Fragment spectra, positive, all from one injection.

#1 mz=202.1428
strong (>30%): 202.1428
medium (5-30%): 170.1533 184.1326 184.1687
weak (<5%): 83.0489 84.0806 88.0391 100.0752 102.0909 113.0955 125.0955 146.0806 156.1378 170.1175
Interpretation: C10H20NO3+; most likely C10H19NO3 as [M+H]+. No structure assigned. tR 0.7 min.

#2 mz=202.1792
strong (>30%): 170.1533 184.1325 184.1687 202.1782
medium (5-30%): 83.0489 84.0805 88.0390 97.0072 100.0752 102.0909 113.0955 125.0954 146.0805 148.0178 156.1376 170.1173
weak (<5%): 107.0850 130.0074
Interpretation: C11H24NO2+; most likely C11H23NO2 as [M+H]+. No structure assigned. (p = 0.82). tR 0.7 min.
Peaks:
- 202.1782 C11H24NO2+ precursor
- 184.1687 C11H22NO+ loss of H2O
- 170.1533 C10H20NO+ loss of CH4O
- 156.1376 C9H18NO+ loss of C2H6O
- 125.0954 C8H13O+ loss of C3H11NO
- 113.0955 C7H13O+ loss of C4H11NO
- 107.0850 C8H11+ loss of C3H13NO2
- 102.0909 C5H12NO+ loss of C6H12O
- 100.0752 C5H10NO+ loss of C6H14O
- 88.0390 C3H6NO2+ loss of C8H18
- 84.0805 C5H10N+ loss of C6H14O2
- 83.0489 C5H7O+ loss of C6H17NO

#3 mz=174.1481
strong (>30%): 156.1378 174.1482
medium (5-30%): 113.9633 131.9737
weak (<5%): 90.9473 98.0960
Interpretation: C9H20NO2+; most likely C9H19NO2 as [M+H]+. No structure assigned. (p = 0.81). tR 0.8 min.
Peaks:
- 174.1482 C9H20NO2+ precursor
- 156.1378 C9H18NO+ loss of H2O

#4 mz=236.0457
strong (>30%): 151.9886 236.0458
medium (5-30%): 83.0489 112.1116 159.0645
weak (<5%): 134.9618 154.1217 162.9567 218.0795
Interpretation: Small ions: 159.0645 C7H11O4+, 83.0489 C5H7O+. No confident formula. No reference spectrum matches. tR 2.1 min.

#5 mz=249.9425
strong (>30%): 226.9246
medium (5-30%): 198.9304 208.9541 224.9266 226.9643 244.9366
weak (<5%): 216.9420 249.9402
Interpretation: Likely inorganic or metal-containing ion. (p = 0.80). tR 0.6 min.

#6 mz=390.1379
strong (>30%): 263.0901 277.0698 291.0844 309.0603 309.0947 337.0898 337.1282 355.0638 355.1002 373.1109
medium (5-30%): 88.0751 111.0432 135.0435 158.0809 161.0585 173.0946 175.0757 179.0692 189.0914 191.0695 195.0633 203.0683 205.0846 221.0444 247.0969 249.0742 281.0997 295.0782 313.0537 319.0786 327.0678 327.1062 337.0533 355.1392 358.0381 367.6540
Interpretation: Best ion formula, uncertain: C16H24NO10+. (p = 0.85). tR 2.1 min.
Peaks:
- 373.1109 C16H21O10+ loss of NH3
- 355.1002 C16H19O9+ loss of H2O + NH3
- 337.0898 C16H17O8+ loss of 2 H2O + NH3
- 327.1062 C15H19O8+ loss of CH5NO2
- 313.0537 C13H13O9+ loss of C3H11NO
- 309.0947 C15H17O7+ loss of CH7NO3
- 291.0844 C15H15O6+ loss of CH9NO4
- 277.0698 C14H13O6+ loss of C2H11NO4
- 263.0901 C14H15O5+ loss of C2H9NO5
- 249.0742 C13H13O5+ loss of C3H11NO5
- 205.0846 C12H13O3+ loss of C4H11NO7
- 191.0695 C11H11O3+ loss of C5H13NO7
- 179.0692 C10H11O3+
- 173.0946 C12H13O+
- 161.0585 C10H9O2+
- 158.0809 C7H12NO3+
- 135.0435 C8H7O2+
- 111.0432 C6H7O2+
- 88.0751 C4H10NO+

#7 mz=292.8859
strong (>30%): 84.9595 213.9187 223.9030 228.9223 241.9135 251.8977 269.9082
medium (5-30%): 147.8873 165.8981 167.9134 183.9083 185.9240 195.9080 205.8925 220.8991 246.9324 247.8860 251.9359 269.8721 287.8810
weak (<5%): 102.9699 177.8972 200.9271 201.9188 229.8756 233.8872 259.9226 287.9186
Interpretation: Likely inorganic or metal-containing ion. (p = 0.80). tR 0.6 min.

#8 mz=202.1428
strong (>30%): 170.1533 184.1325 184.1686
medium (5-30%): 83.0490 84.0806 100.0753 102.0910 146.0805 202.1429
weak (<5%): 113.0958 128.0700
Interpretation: C10H20NO3+; most likely C10H19NO3 as [M+H]+. No structure assigned. (p = 0.74). tR 1.2 min.
Peaks:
- 202.1429 C10H20NO3+ precursor
- 184.1325 C10H18NO2+ loss of H2O
- 146.0805 C6H12NO3+ loss of C4H8
- 113.0958 C7H13O+ loss of C3H7NO2
- 102.0910 C5H12NO+ loss of C5H8O2
- 100.0753 C5H10NO+ loss of C5H10O2
- 84.0806 C5H10N+ loss of C5H10O3
- 83.0490 C5H7O+ loss of C5H13NO2

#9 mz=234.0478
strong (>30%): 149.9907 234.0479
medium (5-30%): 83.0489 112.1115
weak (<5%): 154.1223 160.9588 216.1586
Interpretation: C9H17BrNO+; most likely C9H16BrNO as [M+H]+. No structure assigned. (p = 0.73). tR 1.9 min.
Peaks:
- 234.0479 C9H17BrNO+ precursor
- 160.9588 C5H6BrO+ loss of C4H11N
- 154.1223 C9H16NO+ loss of HBr
- 149.9907 C4H9BrN+ loss of C5H8O
- 112.1115 C7H14N+ loss of C2H3BrO
- 83.0489 C5H7O+ loss of C4H10BrN

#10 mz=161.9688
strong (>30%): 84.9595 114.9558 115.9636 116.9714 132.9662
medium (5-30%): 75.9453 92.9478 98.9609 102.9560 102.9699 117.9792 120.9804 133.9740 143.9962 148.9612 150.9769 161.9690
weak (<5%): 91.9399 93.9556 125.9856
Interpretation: Likely inorganic or metal-containing ion. (p = 0.80). tR 0.6 min.

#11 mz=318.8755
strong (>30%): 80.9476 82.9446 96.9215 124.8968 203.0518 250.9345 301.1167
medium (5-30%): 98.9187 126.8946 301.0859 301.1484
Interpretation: Likely inorganic or metal-containing ion. (p = 0.80). tR 0.6 min.

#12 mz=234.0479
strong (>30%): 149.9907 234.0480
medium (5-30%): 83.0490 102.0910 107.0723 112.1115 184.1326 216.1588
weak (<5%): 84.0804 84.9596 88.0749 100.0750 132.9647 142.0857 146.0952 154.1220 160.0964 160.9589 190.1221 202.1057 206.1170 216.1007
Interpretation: C9H17BrNO+; most likely C9H16BrNO as [M+H]+. No structure assigned. (p = 0.71). tR 1.5 min.
Peaks:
- 234.0480 C9H17BrNO+ precursor
- 154.1220 C9H16NO+ loss of HBr
- 149.9907 C4H9BrN+ loss of C5H8O
- 112.1115 C7H14N+ loss of C2H3BrO
- 102.0910 C5H12NO+ loss of C4H5Br
- 100.0750 C5H10NO+ loss of C4H7Br
- 84.0804 C5H10N+ loss of C4H7BrO
- 83.0490 C5H7O+ loss of C4H10BrN

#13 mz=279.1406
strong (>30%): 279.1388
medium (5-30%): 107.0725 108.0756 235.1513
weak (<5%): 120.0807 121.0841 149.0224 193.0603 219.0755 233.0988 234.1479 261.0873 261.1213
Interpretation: Losses from the precursor: CO2 to 235.1513. No confident formula. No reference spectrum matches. tR 0.7 min.

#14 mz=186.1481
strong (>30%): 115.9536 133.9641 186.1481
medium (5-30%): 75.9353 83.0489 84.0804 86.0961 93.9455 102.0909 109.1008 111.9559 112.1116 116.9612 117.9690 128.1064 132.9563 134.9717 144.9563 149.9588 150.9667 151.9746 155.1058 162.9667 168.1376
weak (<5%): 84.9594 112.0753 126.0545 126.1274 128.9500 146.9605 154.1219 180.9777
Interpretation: Best ion formula, uncertain: C10H20NO2+. tR 0.8 min.

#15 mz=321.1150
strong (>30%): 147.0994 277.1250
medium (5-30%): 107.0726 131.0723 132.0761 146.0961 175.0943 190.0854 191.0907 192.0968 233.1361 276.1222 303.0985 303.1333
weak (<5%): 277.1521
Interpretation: Losses from the precursor: CO2 to 277.1250. No confident formula. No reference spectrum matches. tR 1.2 min.

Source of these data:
Source given for the study: environmental samples
Acquired on: Q Exactive
Method: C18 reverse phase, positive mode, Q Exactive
Extract: solid phase extraction (PPL), methanol
Setting: Amazon rain-forest soil
Material: soil dissolved organic matter
Data set: Soil DOM
MassIVE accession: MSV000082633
